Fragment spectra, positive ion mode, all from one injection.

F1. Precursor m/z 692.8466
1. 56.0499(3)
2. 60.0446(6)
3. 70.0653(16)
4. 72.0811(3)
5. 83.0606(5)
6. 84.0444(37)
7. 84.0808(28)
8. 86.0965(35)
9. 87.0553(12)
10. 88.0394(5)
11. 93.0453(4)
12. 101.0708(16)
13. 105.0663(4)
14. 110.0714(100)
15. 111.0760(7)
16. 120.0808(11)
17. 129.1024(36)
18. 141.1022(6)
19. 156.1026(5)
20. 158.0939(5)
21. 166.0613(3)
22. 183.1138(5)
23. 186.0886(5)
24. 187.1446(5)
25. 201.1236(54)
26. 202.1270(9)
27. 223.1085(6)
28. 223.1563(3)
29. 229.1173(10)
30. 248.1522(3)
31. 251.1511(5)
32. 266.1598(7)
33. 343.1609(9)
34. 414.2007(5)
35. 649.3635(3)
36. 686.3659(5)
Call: By mass alone: 129.1024 C6H13N2O+, 110.0714 C5H8N3+, 101.0708 C4H9N2O+, 87.0553 C3H7N2O+, 86.0965 C5H12N+, 84.0808 C5H10N+, 84.0444 C4H6NO+, 70.0653 C4H8N+. The spectrum may be mixed. RT 384 s. CE 32.

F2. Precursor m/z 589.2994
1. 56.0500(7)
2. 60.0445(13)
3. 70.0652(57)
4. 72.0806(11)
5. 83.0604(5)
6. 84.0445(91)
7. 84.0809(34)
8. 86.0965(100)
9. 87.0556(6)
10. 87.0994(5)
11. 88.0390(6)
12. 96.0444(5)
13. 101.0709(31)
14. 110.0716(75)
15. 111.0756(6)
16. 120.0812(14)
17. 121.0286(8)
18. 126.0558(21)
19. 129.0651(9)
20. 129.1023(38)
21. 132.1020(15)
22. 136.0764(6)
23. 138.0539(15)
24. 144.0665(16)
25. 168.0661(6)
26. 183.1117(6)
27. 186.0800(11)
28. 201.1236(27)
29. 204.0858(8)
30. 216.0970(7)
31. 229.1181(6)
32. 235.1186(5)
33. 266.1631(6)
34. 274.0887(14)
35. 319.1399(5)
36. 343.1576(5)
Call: By mass alone: 132.1020 C6H14NO2+, 129.1023 C6H13N2O+, 110.0716 C5H8N3+, 101.0709 C4H9N2O+, 86.0965 C5H12N+, 84.0809 C5H10N+, 84.0445 C4H6NO+, 70.0652 C4H8N+. The spectrum may be mixed. RT 399 s. CE 32.

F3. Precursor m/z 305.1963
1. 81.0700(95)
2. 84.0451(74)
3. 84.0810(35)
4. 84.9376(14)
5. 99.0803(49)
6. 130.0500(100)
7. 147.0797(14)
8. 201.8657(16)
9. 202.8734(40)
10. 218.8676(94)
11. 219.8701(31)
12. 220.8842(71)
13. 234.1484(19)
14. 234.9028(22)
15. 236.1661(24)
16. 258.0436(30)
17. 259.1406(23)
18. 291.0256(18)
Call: By mass alone: 99.0803 C6H11O+, 84.0810 C5H10N+, 81.0700 C6H9+. The spectrum may be mixed. RT 404 s. CE 32.

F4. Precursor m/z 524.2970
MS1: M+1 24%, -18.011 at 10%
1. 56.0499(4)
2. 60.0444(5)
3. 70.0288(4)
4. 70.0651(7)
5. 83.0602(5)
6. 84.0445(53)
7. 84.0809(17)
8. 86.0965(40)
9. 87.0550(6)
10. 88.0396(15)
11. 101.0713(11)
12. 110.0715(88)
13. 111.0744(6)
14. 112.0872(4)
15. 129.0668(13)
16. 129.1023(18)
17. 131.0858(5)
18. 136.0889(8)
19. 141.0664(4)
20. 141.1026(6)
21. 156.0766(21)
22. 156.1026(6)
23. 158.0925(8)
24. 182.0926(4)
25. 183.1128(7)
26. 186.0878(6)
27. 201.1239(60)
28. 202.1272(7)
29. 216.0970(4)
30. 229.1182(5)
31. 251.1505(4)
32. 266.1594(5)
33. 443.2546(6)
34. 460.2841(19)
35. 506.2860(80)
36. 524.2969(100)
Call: Neutral losses: H2O to 506.2860. By mass alone: 156.0766 C6H10N3O2+, 129.1023 C6H13N2O+, 110.0715 C5H8N3+, 101.0713 C4H9N2O+, 88.0396 C3H6NO2+, 86.0965 C5H12N+, 84.0809 C5H10N+, 84.0445 C4H6NO+. Tentative formulas, best first: C26H42N3O8+ 0.87. Top candidate: [M+H]+ of C26H41N3O8. RT 383 s. CE 32.

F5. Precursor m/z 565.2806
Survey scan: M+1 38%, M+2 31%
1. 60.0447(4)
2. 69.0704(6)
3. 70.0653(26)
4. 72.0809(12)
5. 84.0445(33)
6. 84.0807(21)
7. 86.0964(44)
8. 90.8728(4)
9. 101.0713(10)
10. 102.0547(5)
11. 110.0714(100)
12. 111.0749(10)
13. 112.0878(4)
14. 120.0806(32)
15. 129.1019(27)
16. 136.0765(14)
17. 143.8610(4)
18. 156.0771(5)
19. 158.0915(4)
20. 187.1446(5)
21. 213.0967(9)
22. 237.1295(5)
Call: By mass alone: 129.1019 C6H13N2O+, 120.0806 C8H10N+, 110.0714 C5H8N3+, 86.0964 C5H12N+, 84.0807 C5H10N+, 84.0445 C4H6NO+, 72.0809 C4H10N+, 70.0653 C4H8N+. RT 390 s. CE 32.

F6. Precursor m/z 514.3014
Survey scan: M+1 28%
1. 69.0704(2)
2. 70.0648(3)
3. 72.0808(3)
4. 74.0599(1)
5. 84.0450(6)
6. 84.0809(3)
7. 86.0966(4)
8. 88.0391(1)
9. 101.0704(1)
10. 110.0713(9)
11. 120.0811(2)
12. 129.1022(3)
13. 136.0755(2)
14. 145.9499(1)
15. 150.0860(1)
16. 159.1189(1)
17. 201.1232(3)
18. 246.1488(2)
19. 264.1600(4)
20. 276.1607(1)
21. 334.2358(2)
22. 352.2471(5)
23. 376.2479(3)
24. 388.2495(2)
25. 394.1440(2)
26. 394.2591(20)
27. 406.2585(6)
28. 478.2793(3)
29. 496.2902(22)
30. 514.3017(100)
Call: Neutral losses: H2O to 496.2902. By mass alone: 136.0755 C8H10NO+, 129.1022 C6H13N2O+, 110.0713 C5H8N3+, 86.0966 C5H12N+, 84.0809 C5H10N+, 84.0450 C4H6NO+, 72.0808 C4H10N+, 70.0648 C4H8N+. RT 399 s. CE 32.

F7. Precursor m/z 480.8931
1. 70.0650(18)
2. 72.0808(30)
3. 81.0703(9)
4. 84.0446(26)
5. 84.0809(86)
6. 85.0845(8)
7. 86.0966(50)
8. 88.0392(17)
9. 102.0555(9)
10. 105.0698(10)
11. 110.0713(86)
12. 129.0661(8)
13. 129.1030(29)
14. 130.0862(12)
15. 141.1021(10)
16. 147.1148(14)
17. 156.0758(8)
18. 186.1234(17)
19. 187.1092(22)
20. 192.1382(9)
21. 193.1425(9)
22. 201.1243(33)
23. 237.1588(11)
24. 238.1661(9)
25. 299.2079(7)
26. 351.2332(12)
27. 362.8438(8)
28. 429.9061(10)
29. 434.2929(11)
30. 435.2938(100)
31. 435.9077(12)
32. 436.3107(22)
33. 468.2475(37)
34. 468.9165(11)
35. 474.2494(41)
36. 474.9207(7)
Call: By mass alone: 130.0862 C6H12NO2+, 110.0713 C5H8N3+, 88.0392 C3H6NO2+, 86.0966 C5H12N+, 84.0809 C5H10N+, 84.0446 C4H6NO+, 72.0808 C4H10N+, 70.0650 C4H8N+. The spectrum may be mixed. RT 389 s. CE 32.

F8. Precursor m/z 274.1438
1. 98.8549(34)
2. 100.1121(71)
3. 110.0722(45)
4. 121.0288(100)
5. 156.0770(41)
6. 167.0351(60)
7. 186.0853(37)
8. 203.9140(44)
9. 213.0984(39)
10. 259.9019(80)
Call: Tentative composition C16H20NO3+. The spectrum may be mixed. RT 390 s. CE 32.

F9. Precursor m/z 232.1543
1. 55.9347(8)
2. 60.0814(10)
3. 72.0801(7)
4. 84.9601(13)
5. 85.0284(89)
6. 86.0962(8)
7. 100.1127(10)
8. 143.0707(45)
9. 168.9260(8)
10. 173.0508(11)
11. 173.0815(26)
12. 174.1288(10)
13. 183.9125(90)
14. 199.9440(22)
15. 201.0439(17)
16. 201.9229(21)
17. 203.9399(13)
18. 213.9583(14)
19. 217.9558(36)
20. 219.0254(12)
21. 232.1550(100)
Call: The ion is C11H22NO4+. The spectrum may be mixed. RT 390 s. CE 32.

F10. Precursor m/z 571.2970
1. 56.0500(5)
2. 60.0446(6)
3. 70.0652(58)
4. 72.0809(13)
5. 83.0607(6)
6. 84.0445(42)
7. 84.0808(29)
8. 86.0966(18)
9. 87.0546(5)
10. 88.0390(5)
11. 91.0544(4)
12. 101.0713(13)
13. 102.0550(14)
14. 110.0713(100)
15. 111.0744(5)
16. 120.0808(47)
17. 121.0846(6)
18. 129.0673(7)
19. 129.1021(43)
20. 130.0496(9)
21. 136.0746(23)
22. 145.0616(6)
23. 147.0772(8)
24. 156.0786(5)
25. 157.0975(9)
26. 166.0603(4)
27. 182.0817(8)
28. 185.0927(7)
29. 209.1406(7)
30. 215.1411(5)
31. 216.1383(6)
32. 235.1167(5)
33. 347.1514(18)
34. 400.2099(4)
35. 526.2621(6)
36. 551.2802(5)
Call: By mass alone: 129.1021 C6H13N2O+, 120.0808 C8H10N+, 110.0713 C5H8N3+, 102.0550 C4H8NO2+, 86.0966 C5H12N+, 84.0808 C5H10N+, 84.0445 C4H6NO+, 70.0652 C4H8N+. Tentative formulas, best first: C26H43N4O10+ 0.28. The spectrum may be mixed. RT 399 s. CE 32.

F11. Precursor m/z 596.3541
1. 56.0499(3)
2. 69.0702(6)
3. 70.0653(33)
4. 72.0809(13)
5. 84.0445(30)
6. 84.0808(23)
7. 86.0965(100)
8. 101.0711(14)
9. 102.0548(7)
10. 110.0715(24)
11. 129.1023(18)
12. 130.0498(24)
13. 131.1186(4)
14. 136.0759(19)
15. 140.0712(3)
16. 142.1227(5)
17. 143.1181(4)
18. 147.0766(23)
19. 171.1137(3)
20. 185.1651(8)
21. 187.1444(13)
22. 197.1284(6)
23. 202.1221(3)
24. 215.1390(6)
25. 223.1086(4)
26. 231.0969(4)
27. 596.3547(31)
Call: By mass alone: 147.0766 C5H11N2O3+, 136.0759 C8H10NO+, 130.0498 C5H8NO3+, 110.0715 C5H8N3+, 86.0965 C5H12N+, 84.0808 C5H10N+, 84.0445 C4H6NO+, 70.0653 C4H8N+. Tentative formulas, best first: C30H50N3O9+ 0.85. The spectrum may be mixed. RT 380 s. CE 32.

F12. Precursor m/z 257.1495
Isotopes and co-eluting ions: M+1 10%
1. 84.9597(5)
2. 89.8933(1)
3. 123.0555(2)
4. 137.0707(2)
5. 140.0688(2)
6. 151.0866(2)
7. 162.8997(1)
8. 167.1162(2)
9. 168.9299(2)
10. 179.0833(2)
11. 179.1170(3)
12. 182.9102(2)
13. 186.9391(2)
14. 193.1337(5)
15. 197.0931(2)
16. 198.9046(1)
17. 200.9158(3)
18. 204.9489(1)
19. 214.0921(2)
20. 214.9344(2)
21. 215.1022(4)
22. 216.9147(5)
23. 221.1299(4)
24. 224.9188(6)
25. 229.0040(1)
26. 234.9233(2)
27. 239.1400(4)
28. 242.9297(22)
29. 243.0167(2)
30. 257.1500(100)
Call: Neutral losses: H2O to 239.1400, C3H6 to 215.1022, CH2O2 + H2O to 193.1337. By mass alone: 151.0866 C8H11N2O+, 137.0707 C7H9N2O+, 123.0555 C6H7N2O+. RT 401 s. CE 32.

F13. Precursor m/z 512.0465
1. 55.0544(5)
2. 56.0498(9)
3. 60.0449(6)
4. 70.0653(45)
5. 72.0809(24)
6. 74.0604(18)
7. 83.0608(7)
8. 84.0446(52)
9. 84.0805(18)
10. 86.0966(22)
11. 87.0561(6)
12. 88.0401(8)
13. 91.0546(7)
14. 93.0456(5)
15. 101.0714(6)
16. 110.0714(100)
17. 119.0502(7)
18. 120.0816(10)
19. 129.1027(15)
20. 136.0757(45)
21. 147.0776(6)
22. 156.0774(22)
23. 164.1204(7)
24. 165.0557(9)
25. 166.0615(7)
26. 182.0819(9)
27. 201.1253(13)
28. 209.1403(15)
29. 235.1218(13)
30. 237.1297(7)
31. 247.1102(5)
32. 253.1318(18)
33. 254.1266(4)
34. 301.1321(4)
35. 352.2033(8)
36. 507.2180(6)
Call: By mass alone: 136.0757 C8H10NO+, 110.0714 C5H8N3+, 86.0966 C5H12N+, 84.0805 C5H10N+, 84.0446 C4H6NO+, 74.0604 C3H8NO+, 72.0809 C4H10N+, 70.0653 C4H8N+. The spectrum may be mixed. RT 404 s. CE 32.

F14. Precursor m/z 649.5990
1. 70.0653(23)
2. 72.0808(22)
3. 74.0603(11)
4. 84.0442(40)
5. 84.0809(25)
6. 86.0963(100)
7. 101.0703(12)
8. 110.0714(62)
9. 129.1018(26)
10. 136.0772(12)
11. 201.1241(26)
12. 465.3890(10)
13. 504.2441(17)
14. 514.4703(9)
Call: By mass alone: 110.0714 C5H8N3+, 86.0963 C5H12N+, 84.0809 C5H10N+, 84.0442 C4H6NO+, 74.0603 C3H8NO+, 72.0808 C4H10N+, 70.0653 C4H8N+. Tentative formulas, best first: C39H77N4O3+ 0.26. The spectrum may be mixed. RT 392 s. CE 32.

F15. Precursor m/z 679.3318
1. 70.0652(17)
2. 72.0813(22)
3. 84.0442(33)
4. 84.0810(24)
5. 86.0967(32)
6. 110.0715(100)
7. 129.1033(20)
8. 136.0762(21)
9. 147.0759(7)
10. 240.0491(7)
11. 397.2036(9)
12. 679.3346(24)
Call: By mass alone: 136.0762 C8H10NO+, 110.0715 C5H8N3+, 86.0967 C5H12N+, 84.0810 C5H10N+, 84.0442 C4H6NO+, 72.0813 C4H10N+, 70.0652 C4H8N+. The spectrum may be mixed. RT 403 s. CE 32.

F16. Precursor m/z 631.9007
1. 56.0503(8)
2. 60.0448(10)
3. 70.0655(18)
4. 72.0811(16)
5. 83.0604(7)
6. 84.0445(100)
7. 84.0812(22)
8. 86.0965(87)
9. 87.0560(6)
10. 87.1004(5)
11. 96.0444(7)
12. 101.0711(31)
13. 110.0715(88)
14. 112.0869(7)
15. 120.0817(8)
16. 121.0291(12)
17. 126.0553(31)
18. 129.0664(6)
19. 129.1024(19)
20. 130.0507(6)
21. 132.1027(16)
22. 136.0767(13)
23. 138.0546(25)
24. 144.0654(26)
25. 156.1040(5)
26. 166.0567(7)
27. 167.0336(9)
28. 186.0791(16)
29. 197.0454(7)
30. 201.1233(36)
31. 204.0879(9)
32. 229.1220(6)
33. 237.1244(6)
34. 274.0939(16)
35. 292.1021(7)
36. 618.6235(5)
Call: By mass alone: 144.0654 C6H10NO3+, 129.1024 C6H13N2O+, 126.0553 C6H8NO2+, 110.0715 C5H8N3+, 101.0711 C4H9N2O+, 86.0965 C5H12N+, 84.0812 C5H10N+, 84.0445 C4H6NO+. The spectrum may be mixed. RT 391 s. CE 32.

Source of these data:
Sample origin: Homo sapiens
Mass spectrometer: Thermo Q Exactive HF-X Orbitrap
Preparation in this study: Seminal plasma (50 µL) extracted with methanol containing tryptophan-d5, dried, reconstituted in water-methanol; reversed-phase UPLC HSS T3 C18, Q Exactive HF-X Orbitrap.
Clinical group: normal semen quality
Material: seminal plasma
Birth outcome: Not-live birth
Sample metadata: seminal quality: NSQ
Data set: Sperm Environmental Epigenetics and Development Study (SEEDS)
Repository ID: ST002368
